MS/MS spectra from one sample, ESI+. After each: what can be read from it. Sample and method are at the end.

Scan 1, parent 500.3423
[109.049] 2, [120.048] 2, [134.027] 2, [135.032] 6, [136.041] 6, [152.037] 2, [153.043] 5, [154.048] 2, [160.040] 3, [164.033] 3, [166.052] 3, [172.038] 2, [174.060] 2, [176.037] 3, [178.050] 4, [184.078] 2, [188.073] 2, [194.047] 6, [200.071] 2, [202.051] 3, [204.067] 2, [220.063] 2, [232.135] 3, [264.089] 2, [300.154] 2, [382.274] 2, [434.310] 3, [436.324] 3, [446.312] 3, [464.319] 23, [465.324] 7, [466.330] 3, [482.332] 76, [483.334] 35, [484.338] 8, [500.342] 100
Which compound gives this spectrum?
Losses from the precursor: H2O to 482.332, 2 H2O to 464.319. tR 758 s.

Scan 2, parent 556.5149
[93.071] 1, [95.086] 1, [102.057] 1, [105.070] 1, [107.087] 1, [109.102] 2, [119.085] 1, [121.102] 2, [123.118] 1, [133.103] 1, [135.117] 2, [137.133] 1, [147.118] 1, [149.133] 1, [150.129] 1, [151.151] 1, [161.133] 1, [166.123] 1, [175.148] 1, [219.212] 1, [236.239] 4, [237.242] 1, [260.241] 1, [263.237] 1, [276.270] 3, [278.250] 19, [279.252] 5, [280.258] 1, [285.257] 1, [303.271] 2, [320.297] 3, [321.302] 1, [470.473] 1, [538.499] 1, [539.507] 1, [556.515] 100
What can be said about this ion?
Small ions: 137.133 C10H17+, 121.102 C9H13+, 109.102 C8H13+. tR 759 s.

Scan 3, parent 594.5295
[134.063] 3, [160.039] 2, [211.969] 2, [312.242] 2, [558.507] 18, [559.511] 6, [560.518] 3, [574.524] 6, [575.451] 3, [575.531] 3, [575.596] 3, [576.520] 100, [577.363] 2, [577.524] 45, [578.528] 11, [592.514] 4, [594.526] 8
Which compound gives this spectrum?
Likely inorganic or metal-containing ion. Confidence 0.80. tR 762 s.

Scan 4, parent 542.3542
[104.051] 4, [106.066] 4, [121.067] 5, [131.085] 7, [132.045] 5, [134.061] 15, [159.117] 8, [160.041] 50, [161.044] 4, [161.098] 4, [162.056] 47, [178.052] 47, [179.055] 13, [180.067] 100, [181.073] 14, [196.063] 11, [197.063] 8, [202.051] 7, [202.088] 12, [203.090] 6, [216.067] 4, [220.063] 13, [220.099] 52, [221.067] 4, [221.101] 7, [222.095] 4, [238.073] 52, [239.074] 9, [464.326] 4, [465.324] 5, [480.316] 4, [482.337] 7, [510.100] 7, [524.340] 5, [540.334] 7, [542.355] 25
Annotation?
Small ions: 159.117 C12H15+, 131.085 C10H11+. tR 765 s.

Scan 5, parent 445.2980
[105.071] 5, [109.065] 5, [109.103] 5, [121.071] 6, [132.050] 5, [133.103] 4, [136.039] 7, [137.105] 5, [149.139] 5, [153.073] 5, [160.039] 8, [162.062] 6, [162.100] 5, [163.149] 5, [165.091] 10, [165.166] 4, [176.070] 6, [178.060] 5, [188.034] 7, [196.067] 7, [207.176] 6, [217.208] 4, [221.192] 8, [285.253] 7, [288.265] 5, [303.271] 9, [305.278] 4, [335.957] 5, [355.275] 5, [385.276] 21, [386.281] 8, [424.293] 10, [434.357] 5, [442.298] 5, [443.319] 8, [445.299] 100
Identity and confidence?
Losses from the precursor: C2H4O2 to 385.276. Small ions: 149.139 C5H17N4O+. tR 766 s.

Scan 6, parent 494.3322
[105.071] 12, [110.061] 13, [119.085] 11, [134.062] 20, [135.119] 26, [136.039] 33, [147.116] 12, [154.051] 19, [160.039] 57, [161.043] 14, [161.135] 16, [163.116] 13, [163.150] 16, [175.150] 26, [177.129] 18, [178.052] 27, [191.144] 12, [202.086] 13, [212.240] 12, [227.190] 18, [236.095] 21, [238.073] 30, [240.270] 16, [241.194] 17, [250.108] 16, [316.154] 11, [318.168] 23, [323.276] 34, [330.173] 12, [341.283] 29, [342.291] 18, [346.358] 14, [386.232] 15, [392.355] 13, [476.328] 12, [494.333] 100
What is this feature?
Small ions: 147.116 C11H15+, 119.085 C9H11+. tR 768 s.

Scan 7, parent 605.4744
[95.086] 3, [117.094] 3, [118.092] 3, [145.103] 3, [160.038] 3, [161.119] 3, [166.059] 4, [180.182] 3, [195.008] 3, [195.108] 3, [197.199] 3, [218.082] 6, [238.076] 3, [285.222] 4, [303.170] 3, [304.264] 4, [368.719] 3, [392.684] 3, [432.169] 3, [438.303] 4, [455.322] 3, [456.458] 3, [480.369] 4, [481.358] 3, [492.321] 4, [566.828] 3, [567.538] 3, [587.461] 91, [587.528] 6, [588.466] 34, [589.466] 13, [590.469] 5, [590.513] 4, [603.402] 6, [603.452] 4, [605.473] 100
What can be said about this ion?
Losses from the precursor: H2O to 587.461. Ranked ion formulas (unconfirmed): C32H65N2O8+ (58% of fragment height). tR 768 s.

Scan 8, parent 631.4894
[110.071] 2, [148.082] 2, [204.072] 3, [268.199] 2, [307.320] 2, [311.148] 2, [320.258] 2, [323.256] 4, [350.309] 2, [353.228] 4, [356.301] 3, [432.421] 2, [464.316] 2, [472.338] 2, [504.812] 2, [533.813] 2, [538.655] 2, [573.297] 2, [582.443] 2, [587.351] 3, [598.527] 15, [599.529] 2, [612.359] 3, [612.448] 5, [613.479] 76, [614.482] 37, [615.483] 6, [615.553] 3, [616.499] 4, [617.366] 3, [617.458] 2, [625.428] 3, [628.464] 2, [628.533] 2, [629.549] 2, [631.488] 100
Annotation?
Losses from the precursor: H2O to 613.479. Ranked ion formulas (unconfirmed): C34H67N2O8+ (45% of fragment height). Top candidate: [M+H]+ of C34H66N2O8. Under C34H67N2O8+: assigned ions: 613.479 C34H65N2O7+, 353.228 C15H33N2O7+, 323.256 C20H35O3+. tR 771 s.

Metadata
Organisms in the study include: Homo sapiens, Rattus norvegicus
MS platform: maXis
Preparation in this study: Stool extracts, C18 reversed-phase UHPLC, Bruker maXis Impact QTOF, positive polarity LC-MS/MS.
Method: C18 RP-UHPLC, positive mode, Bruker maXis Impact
Material: stool
Title: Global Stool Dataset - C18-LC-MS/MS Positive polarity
Keywords: Stool
MassIVE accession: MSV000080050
